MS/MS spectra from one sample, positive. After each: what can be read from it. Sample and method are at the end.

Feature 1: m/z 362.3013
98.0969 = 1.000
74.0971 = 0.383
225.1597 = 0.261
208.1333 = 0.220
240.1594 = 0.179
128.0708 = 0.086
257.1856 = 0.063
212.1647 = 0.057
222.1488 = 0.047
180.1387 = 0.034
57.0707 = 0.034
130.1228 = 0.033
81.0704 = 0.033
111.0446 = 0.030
Low-mass fragments fit 128.0708 C6H10NO2+, 98.0969 C6H12N+, 74.0971 C4H12N+. Candidate ion formulas, none certain: C18H40N3O4+ (score 0.25, explains 56%). tR 219 s.

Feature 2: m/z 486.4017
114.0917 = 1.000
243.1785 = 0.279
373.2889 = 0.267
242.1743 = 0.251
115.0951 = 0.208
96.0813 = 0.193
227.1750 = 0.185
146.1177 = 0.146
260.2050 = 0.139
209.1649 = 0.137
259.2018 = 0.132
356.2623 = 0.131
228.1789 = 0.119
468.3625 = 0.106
Low-mass fragments fit 146.1177 C7H16NO2+, 114.0917 C6H12NO+, 96.0813 C6H10N+. tR 214 s.

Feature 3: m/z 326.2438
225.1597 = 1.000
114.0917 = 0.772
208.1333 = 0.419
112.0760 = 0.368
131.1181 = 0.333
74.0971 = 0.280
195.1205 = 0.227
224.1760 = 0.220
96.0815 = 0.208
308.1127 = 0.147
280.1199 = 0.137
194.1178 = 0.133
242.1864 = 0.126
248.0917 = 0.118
Best ion formula, uncertain: C17H32N3O3+. tR 218 s.

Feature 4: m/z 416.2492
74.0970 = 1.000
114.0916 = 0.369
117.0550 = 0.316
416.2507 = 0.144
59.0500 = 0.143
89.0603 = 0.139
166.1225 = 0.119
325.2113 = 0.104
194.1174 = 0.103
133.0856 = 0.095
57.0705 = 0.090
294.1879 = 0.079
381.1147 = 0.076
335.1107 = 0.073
Ion formula C17H38NO10+; adduct and structure open. Class: Carboxylic acids and derivatives. This scan alone may not settle the call. tR 216 s.

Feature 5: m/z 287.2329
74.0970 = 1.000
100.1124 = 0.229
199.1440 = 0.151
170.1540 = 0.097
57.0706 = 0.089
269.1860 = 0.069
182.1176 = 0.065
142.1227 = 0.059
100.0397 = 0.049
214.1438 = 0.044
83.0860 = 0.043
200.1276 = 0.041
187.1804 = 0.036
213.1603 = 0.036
Assigned ions: 100.1124 C6H14N+, 74.0970 C4H12N+. Best ion formula, uncertain: C15H31N2O3+. tR 222 s.

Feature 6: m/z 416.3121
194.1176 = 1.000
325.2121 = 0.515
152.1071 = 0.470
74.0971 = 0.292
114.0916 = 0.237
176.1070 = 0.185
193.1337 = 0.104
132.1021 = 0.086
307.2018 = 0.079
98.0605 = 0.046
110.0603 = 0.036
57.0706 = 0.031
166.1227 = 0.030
Low-mass fragments fit 152.1071 C9H14NO+, 132.1021 C6H14NO2+, 114.0916 C6H12NO+, 74.0971 C4H12N+. Candidate ion formulas, none certain: C21H42N3O5+ (score 0.45, explains 83%). tR 212 s.

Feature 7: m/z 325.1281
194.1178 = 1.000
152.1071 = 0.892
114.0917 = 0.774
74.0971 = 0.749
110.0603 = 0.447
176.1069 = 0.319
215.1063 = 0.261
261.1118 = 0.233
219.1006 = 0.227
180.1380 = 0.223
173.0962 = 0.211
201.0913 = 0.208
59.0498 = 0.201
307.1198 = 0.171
Mass differences fit CH2O2 + H2O to 261.1118. C16H21O7+; most likely C16H20O7 as [M+H]+. No structure assigned. tR 217 s.

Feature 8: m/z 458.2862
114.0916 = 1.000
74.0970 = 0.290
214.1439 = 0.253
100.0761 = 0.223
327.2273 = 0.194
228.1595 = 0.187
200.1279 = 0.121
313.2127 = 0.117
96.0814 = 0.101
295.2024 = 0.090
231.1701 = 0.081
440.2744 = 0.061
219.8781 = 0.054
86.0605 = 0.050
Main product ions: 214.1439 C11H20NO3+, 114.0916 C6H12NO+, 100.0761 C5H10NO+, 74.0970 C4H12N+. C22H40N3O7+; most likely C22H39N3O7 as [M+H]+. No structure assigned. tR 218 s.

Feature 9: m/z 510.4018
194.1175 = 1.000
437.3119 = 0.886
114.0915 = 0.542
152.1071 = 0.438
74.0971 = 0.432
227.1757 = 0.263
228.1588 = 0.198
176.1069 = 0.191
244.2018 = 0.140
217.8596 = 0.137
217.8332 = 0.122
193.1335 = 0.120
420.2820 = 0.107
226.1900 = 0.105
Low-mass fragments fit 152.1071 C9H14NO+, 114.0915 C6H12NO+, 74.0971 C4H12N+. tR 221 s.

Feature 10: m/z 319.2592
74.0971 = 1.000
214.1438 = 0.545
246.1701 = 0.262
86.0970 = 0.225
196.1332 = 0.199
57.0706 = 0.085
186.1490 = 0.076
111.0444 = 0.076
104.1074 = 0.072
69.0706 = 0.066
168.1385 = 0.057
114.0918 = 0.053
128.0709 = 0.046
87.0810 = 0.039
Peaks explained: 246.1701 C12H24NO4+, 86.0970 C5H12N+, 74.0971 C4H12N+, 57.0706 C4H9+. Best ion formula, uncertain: C16H35N2O4+. tR 205 s.

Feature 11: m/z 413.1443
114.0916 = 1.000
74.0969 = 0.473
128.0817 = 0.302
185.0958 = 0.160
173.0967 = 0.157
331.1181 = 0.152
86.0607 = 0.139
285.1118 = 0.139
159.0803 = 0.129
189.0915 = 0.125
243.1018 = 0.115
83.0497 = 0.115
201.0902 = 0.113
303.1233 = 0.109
Ion formula C19H25O10+; adduct and structure open. This scan alone may not settle the call. Much of the strong signal is not assigned to this ion. tR 217 s.

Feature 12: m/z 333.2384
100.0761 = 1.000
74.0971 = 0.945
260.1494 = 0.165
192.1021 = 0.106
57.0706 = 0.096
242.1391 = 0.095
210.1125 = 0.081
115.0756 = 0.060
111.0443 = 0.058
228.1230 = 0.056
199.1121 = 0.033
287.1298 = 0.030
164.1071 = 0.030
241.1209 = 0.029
Assigned ions: 260.1494 C12H22NO5+, 100.0761 C5H10NO+, 74.0971 C4H12N+. Best ion formula, uncertain: C16H33N2O5+. tR 207 s.

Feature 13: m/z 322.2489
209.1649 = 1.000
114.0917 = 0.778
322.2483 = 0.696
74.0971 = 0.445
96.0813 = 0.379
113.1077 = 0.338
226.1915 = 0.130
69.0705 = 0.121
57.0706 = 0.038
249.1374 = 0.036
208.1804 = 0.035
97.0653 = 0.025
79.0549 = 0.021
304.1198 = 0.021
Best ion formula, uncertain: C18H32N3O2+. This scan alone may not settle the call. tR 216 s.

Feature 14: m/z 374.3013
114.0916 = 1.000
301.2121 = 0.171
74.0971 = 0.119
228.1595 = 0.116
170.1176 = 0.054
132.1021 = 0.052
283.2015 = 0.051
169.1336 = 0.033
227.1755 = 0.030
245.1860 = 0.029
Low-mass fragments fit 170.1176 C9H16NO2+, 132.1021 C6H14NO2+, 114.0916 C6H12NO+, 74.0971 C4H12N+. Candidate ion formulas, none certain: C19H40N3O4+ (score 0.21, explains 94%). tR 218 s.

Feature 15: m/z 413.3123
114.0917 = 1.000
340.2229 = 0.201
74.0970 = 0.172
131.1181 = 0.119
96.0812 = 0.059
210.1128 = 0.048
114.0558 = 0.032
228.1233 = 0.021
Best ion formula, uncertain: C21H41N4O4+. This ion alone may not settle the call. tR 221 s.

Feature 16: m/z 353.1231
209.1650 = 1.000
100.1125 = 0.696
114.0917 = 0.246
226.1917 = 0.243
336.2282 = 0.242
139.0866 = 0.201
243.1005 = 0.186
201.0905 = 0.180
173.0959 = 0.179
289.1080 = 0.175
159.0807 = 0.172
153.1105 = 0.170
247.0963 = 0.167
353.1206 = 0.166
Mass differences fit CH2O2 + H2O to 289.1080. Ion formula C17H21O8+; adduct and structure open. This scan alone may not settle the call. tR 212 s.

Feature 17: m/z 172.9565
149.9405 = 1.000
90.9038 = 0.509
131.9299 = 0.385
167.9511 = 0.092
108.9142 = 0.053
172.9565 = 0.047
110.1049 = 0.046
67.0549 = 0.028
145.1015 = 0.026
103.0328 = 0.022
Likely inorganic or metal-containing ion. tR 206 s.

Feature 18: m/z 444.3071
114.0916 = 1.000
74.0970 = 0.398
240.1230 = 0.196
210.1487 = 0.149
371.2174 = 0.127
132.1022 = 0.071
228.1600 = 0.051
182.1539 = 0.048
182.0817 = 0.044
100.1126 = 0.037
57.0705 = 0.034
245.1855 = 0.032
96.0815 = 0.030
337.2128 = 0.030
C22H42N3O6+; most likely C22H41N3O6 as [M+H]+. No structure assigned. This scan alone may not settle the call. tR 215 s.

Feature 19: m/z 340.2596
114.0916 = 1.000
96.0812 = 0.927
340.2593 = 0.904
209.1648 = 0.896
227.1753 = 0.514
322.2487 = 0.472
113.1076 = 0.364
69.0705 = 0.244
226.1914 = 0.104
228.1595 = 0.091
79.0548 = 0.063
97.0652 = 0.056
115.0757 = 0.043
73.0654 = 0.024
Mass differences fit H2O to 322.2487. [M+H]+ of C18H33N3O3, probably O=C1CCCCCNC(=O)CCCCCNC(=O)CCCCCN1. Class: Lactams. tR 214 s.
Structure candidates for C18H33N3O3 [M+H]+, most likely first: 75% O=C1CCCCCNC(=O)CCCCCNC(=O)CCCCCN1; 25% none of these

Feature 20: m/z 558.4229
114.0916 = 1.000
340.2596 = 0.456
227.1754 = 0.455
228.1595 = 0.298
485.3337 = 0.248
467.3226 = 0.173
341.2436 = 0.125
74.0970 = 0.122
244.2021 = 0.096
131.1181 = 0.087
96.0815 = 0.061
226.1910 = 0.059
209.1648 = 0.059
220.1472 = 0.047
Low-mass fragments fit 131.1181 C6H15N2O+, 114.0916 C6H12NO+, 96.0815 C6H10N+, 74.0970 C4H12N+. Candidate ion formulas, none certain: C28H56N5O6+ (score 0.19, explains 83%). tR 222 s.

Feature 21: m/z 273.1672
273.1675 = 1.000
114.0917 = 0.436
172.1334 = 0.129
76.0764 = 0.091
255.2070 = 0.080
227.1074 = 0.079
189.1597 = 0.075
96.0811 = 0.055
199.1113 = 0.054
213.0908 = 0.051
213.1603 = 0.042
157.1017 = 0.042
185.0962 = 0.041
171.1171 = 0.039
Ion formula C12H26NaO5+; adduct and structure open. This ion alone may not settle the call. tR 218 s.

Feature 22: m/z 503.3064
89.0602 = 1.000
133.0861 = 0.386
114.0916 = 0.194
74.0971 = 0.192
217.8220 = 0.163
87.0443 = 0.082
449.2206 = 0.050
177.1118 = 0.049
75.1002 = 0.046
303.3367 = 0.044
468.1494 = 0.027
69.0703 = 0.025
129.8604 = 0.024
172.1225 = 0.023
[M+H]+ of C22H46O12, probably undecaethylene glycol, OCCOCCOCCOCCOCCOCCOCCOCCOCCOCCOCCO. Class: Organooxygen compounds. tR 213 s.
Structure candidates for C22H46O12 [M+H]+, most likely first: 83% undecaethylene glycol, OCCOCCOCCOCCOCCOCCOCCOCCOCCOCCOCCO; 17% none of these

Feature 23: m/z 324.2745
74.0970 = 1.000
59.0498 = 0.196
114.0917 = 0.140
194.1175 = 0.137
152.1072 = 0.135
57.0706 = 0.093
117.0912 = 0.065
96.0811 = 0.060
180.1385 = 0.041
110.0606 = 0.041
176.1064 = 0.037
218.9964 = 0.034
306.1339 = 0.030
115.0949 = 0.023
Main product ions: 152.1072 C9H14NO+, 59.0498 C3H7O+. Best ion formula, uncertain: C16H38NO5+. tR 222 s.

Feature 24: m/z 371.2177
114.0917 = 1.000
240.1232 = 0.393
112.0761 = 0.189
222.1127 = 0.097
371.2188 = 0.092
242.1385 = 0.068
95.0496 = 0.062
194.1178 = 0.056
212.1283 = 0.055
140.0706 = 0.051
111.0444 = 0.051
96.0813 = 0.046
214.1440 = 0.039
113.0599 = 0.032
C18H31N2O6+; most likely C18H30N2O6 as [M+H]+. No structure assigned. tR 205 s.

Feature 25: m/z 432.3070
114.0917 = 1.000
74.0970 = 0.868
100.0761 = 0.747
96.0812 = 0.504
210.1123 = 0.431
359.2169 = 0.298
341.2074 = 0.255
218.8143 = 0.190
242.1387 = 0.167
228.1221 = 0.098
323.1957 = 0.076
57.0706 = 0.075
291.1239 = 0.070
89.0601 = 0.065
Best ion formula, uncertain: C21H42N3O6+. This scan alone may not settle the call. tR 205 s.

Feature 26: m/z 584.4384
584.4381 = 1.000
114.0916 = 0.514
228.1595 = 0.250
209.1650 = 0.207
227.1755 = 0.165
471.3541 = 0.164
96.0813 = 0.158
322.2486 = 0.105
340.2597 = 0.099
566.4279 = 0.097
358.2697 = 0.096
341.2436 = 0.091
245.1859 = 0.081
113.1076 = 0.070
Mass differences fit H2O to 566.4279. Fragment formulas: 471.3541 C24H47N4O5+, 228.1595 C12H22NO3+, 227.1755 C12H23N2O2+, 209.1650 C12H21N2O+, 114.0916 C6H12NO+, 96.0813 C6H10N+. [M+H]+ of C30H57N5O6, probably NCCCCCC(=O)NCCCCCC(=O)NCCCCCC(=O)NCCCCCC(=O)NCCCCCC(=O)O. Class: Fatty Acyls. tR 204 s.
Structure candidates for C30H57N5O6 [M+H]+, most likely first: 80% NCCCCCC(=O)NCCCCCC(=O)NCCCCCC(=O)NCCCCCC(=O)NCCCCCC(=O)O; 20% none of these

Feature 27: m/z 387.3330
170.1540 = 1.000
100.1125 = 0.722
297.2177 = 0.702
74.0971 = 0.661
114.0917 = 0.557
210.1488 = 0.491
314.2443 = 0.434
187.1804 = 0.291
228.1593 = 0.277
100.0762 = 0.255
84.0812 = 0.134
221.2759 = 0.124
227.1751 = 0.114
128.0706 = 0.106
Low-mass fragments fit 170.1540 C10H20NO+, 128.0706 C6H10NO2+, 114.0917 C6H12NO+, 100.1125 C6H14N+, 100.0762 C5H10NO+, 84.0812 C5H10N+, 74.0971 C4H12N+. Candidate ion formulas, none certain: C20H43N4O3+ (score 0.37, explains 80%). tR 219 s.

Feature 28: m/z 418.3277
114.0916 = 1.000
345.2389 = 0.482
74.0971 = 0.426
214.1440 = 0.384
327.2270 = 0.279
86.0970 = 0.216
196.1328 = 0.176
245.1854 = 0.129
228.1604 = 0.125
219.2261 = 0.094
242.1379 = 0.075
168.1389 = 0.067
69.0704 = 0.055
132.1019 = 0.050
Low-mass fragments fit 168.1389 C10H18NO+, 114.0916 C6H12NO+, 86.0970 C5H12N+, 74.0971 C4H12N+, 69.0704 C5H9+. Commonly read as 86.0970 (leucine or isoleucine immonium), though other structures fit. tR 203 s.

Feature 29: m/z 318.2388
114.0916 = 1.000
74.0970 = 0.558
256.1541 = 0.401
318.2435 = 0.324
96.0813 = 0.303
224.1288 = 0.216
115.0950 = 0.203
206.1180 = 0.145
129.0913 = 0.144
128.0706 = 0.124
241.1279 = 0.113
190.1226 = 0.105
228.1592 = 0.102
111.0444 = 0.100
Low-mass fragments fit 129.0913 C7H13O2+, 128.0706 C6H10NO2+, 114.0916 C6H12NO+, 111.0444 C6H7O2+, 96.0813 C6H10N+, 74.0970 C4H12N+. tR 208 s.

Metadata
Source given for the study: environmental samples
MS platform: Q Exactive
Study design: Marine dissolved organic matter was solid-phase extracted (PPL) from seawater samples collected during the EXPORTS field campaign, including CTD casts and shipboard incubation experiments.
Method: LC-MS/MS positive mode, Q Exactive
Material: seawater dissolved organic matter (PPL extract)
Setting: shipboard incubation experiment
Dataset: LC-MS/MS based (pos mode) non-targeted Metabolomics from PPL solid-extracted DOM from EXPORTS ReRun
